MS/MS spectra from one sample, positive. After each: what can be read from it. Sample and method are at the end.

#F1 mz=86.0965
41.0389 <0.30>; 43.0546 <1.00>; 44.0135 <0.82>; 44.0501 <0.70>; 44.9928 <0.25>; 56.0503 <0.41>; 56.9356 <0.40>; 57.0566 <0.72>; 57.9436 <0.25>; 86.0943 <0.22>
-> Best ion formula, uncertain: C5H12N+. The call may need more than this one scan. Estimated probability 0.71.
Fragment ions: m/z 56.0503 C3H6N+ loss of C2H6 | m/z 44.0501 C2H6N+ loss of C3H6 | m/z 43.0546 C3H7+ loss of C2H5N | m/z 41.0389 C3H5+ loss of C2H7N

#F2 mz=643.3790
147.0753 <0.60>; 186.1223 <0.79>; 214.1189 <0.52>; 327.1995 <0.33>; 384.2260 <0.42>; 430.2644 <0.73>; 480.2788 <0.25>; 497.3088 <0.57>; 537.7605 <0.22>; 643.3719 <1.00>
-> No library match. No formula scored well. Small ions: 147.0753 C5H11N2O3+.

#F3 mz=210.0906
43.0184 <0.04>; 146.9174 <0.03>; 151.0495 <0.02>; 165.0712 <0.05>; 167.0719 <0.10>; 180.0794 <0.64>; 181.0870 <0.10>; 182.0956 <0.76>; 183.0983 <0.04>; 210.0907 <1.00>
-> C14H12NO+; most likely C14H11NO as [M+H]+. No structure assigned. Estimated probability 0.90.
Fragment ions: m/z 210.0907 precursor | m/z 182.0956 C13H12N+ loss of CO | m/z 181.0870 C13H11N+• | m/z 180.0794 C13H10N+ loss of CH2O | m/z 167.0719 C12H9N+• | m/z 43.0184 C2H3O+ loss of C12H9N
Ranked candidates for C14H11NO [M+H]+: 9,10-dihydroacridine-9-carbaldehyde, O=CC1c2ccccc2Nc2ccccc21 0.13 | 6,11-dihydrobenzo[b][1]benzazepin-5-one, O=C1Cc2ccccc2Nc2ccccc21 0.03 | something else 0.84

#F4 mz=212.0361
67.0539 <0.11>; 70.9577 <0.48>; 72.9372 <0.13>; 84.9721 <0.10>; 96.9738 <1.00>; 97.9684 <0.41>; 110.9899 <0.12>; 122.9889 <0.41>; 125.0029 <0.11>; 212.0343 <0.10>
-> Likely inorganic or metal-containing ion. Estimated probability 0.80.

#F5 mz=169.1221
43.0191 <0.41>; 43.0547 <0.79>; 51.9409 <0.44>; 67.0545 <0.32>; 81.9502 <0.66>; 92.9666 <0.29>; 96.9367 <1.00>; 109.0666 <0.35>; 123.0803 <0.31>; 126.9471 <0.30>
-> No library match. No formula scored well. Precursor loses C2H6O to 123.0803. Small ions: 67.0545 C5H7+, 43.0547 C3H7+.

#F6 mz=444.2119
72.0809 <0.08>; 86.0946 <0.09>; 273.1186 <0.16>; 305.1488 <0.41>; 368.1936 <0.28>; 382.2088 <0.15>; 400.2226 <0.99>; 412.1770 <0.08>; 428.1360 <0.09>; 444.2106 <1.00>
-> Best ion formula, uncertain: C23H30N3O6+. Estimated probability 0.67.
Fragment ions: m/z 444.2106 precursor | m/z 400.2226 C22H30N3O4+ loss of CO2 | m/z 305.1488 C16H21N2O4+ loss of C7H9NO2 | m/z 273.1186 C12H19NO6+• | m/z 72.0809 C4H10N+

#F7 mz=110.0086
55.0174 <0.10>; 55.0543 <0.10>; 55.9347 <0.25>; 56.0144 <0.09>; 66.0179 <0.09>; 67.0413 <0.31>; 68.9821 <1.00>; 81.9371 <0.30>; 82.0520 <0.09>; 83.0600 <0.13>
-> Likely inorganic or metal-containing ion. Estimated probability 0.80.

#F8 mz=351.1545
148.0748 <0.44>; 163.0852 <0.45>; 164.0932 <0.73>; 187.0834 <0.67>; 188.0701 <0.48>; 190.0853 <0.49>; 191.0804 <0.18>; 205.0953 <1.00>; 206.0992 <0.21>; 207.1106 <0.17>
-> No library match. No formula scored well. Precursor loses C6H10O4 to 205.0953, C8H13NO5 to 148.0748.

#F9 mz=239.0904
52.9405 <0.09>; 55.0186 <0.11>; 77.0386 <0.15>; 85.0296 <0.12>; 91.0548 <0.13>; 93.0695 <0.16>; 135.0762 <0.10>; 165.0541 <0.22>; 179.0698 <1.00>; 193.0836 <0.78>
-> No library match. Ranked ion formulas (unconfirmed): C6H16N4O4P+ (score 0.44, explains 77%). Precursor loses CH2O2 to 193.0836, C2H4O2 to 179.0698, C6H10O5 to 77.0386. Small ions: 93.0695 C7H9+, 91.0548 C7H7+, 77.0386 C6H5+, 55.0186 C3H3O+.

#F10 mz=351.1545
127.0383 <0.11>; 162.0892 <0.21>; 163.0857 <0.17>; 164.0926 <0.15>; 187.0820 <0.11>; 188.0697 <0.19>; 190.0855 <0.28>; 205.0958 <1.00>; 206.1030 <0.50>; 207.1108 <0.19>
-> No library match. Ranked ion formulas (unconfirmed): C17H23N2O6+ (score 0.47, explains 89%). Precursor loses C6H10O4 to 205.0958.

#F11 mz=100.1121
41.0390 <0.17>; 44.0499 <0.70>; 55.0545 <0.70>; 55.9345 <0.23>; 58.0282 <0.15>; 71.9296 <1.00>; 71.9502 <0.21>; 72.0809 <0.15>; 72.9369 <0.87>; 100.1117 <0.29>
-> C6H14N+; most likely C6H13N as [M+H]+. No structure assigned. Some main peaks are unassigned, so the spectrum may be mixed.

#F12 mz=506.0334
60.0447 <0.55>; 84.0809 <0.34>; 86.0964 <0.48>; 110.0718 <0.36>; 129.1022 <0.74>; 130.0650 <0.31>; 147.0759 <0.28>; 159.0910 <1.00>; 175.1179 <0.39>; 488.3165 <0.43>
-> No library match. No formula scored well. Small ions: 159.0910 C10H11N2+, 130.0650 C9H8N+, 86.0964 C5H12N+, 84.0809 C5H10N+, 60.0447 C2H6NO+. Often a marker: 159.0910 (tryptophan immonium), 130.0650 (indole methylene), 86.0964 (leucine or isoleucine immonium); isomers are possible.

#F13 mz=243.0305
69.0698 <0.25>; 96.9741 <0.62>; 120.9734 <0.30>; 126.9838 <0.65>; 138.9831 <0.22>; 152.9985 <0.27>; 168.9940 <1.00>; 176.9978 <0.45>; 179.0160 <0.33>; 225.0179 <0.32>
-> Reads as iron adduct ion (FeC10H14NONa+). A better scan would help confirm this. Estimated probability 0.86.

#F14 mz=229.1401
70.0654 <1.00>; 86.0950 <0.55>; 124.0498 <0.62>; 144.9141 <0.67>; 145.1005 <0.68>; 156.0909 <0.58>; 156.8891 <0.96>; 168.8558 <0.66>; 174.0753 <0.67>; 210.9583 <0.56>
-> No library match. No formula scored well. Small ions: 86.0950 C5H12N+. Often a marker: 86.0950 (leucine or isoleucine immonium); isomers are possible.

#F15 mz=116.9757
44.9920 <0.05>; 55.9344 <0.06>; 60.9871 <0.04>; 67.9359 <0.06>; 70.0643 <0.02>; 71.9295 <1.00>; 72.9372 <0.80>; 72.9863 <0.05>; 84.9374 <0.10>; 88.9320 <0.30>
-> Likely inorganic or metal-containing ion. Estimated probability 0.80.

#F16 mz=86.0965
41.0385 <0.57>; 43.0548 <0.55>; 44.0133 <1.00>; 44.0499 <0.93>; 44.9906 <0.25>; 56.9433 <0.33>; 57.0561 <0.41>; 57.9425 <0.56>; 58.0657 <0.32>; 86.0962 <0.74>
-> Best ion formula, uncertain: C5H12N+. The call may need more than this one scan.

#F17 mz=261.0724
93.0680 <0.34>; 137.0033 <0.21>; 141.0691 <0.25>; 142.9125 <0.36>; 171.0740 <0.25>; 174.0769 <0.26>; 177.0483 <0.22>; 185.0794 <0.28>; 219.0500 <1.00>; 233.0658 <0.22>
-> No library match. No formula scored well.

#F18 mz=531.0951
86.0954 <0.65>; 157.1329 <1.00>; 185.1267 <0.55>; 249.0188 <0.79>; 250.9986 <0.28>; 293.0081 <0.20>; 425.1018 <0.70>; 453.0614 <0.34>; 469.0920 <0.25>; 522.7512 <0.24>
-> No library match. Ranked ion formulas (unconfirmed): C17H27N2O13S2+ (score 0.24, explains 89%). Small ions: 86.0954 C5H12N+. Often a marker: 86.0954 (leucine or isoleucine immonium); isomers are possible.

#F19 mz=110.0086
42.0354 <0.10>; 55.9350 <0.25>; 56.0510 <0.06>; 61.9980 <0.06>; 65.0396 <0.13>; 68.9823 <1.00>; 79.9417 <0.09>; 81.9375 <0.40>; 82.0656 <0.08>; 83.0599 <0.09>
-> Likely inorganic or metal-containing ion. Estimated probability 0.80.

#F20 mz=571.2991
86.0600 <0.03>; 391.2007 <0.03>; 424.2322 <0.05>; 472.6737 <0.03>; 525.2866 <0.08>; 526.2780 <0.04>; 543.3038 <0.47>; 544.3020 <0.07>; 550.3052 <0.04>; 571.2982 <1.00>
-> Best ion formula, uncertain: C27H39N8O6+. A better scan would help confirm this. Estimated probability 0.74.
Fragment ions: m/z 571.2982 precursor | m/z 543.3038 C26H39N8O5+ loss of CO | m/z 526.2780 C26H36N7O5+ loss of CH3NO | m/z 86.0600 C4H8NO+

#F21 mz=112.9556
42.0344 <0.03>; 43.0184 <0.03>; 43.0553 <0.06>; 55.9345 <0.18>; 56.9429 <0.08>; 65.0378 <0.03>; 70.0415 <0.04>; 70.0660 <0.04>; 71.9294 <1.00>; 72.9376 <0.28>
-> Likely inorganic or metal-containing ion. Estimated probability 0.80.

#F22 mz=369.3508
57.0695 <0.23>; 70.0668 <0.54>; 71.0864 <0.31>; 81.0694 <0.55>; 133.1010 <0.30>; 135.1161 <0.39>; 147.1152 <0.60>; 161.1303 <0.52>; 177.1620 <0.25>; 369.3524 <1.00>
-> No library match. No formula scored well. Small ions: 135.1161 C10H15+, 133.1010 C10H13+, 81.0694 C6H9+, 71.0864 C5H11+, 57.0695 C4H9+.

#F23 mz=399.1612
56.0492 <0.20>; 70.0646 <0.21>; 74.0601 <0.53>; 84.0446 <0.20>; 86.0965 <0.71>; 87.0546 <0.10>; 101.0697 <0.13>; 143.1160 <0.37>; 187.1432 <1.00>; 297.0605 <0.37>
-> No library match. Ranked ion formulas (unconfirmed): C15H23N6O7+ (score 0.09, explains 85%). Small ions: 101.0697 C4H9N2O+, 87.0546 C3H7N2O+, 86.0965 C5H12N+, 84.0446 C4H6NO+, 74.0601 C3H8NO+, 70.0646 C4H8N+, 56.0492 C3H6N+. Often a marker: 86.0965 (leucine or isoleucine immonium), 84.0446 (glutamate or glutamine fragment), 70.0646 (proline immonium); isomers are possible.

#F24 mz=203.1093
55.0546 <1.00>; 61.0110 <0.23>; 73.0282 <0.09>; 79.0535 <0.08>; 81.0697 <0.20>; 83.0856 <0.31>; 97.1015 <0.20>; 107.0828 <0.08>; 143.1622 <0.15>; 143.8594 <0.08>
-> The ion is C10H19O2S+. A better scan would help confirm this. Estimated probability 0.96.
Fragment ions: m/z 97.1015 C7H13+ loss of C3H6O2S | m/z 83.0856 C6H11+ loss of C4H8O2S | m/z 81.0697 C6H9+ loss of C4H10O2S | m/z 79.0535 C6H7+ loss of C4H12O2S | m/z 73.0282 C3H5O2+ loss of C7H14S | m/z 61.0110 C2H5S+ loss of C8H14O2 | m/z 55.0546 C4H7+ loss of C6H12O2S

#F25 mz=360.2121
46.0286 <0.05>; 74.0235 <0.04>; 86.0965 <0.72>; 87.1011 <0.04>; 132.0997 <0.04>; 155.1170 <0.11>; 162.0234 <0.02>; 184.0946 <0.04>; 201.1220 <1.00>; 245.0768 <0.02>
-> Tentatively Asp-Ile-Ile, CCC(C)C(NC(=O)C(NC(=O)C(N)CC(=O)O)C(C)CC)C(=O)O or a related isomer (C16H29N3O6, [M+H]+). Estimated probability 0.51.
Fragment ions: m/z 201.1220 C9H17N2O3+ loss of C7H13NO3 | m/z 155.1170 C8H15N2O+ | m/z 86.0965 C5H12N+ | m/z 46.0286 CH4NO+

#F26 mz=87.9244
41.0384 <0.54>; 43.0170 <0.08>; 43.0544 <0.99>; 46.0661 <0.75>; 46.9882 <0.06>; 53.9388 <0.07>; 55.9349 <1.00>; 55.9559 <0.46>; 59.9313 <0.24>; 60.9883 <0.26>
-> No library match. No formula scored well.

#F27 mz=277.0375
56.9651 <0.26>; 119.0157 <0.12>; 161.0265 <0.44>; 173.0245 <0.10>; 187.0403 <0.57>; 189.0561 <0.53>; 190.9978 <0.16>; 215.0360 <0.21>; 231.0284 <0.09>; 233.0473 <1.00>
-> Likely metal adduct ion. Estimated probability 0.80.

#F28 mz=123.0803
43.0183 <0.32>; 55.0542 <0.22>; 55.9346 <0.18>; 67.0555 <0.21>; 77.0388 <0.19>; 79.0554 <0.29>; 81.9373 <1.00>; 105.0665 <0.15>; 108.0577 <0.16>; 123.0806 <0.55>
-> Best ion formula, uncertain: C8H11O+. The call may need more than this one scan.

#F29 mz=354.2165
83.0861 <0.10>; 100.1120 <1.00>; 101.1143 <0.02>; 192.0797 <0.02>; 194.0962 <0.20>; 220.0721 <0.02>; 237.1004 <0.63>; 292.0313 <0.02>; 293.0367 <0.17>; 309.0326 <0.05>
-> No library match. Ranked ion formulas (unconfirmed): C21H28N3O2+ (score 0.64, explains 64%). Top candidate: [M+H]+ of C21H27N3O2. If C21H28N3O2+: assigned ions: 237.1004 C15H13N2O+, 194.0962 C14H12N+, 100.1120 C6H14N+, 83.0861 C6H11+.

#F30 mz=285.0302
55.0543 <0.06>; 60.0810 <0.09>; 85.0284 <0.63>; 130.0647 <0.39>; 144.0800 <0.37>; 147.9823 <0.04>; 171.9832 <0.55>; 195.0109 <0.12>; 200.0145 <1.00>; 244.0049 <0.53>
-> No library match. Ranked ion formulas (unconfirmed): C7H14N2O6PS+ (score 0.12, explains 88%). Small ions: 85.0284 C4H5O2+, 60.0810 C3H10N+, 55.0543 C4H7+. Often a marker: 85.0284 (the acylcarnitine marker); isomers are possible.

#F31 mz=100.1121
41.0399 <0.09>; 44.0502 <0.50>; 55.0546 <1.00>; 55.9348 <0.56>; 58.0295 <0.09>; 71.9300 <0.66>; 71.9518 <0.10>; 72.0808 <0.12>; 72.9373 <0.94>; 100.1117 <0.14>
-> C6H14N+; most likely C6H13N as [M+H]+. No structure assigned. Some main peaks are unassigned, so the spectrum may be mixed.

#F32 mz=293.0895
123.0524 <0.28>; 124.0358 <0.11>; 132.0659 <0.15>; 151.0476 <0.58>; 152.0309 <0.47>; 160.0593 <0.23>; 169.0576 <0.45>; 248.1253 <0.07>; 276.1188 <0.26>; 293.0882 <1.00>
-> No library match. No formula scored well. Small ions: 132.0659 C5H10NO3+.

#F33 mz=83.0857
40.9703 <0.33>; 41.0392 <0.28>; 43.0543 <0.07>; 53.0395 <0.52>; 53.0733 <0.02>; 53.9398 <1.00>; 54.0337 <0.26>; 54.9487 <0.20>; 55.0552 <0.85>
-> The ion is C6H11+.

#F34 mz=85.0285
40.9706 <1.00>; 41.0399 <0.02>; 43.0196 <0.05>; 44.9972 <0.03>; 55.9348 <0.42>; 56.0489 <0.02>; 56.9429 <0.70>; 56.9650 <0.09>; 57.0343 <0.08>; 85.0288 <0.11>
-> Best ion formula, uncertain: C4H5O2+. The call may need more than this one scan. Some main peaks are unassigned, so the spectrum may be mixed.

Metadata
Source: Homo sapiens
Acquired on: 6545 Q-TOF LC/MS
Project: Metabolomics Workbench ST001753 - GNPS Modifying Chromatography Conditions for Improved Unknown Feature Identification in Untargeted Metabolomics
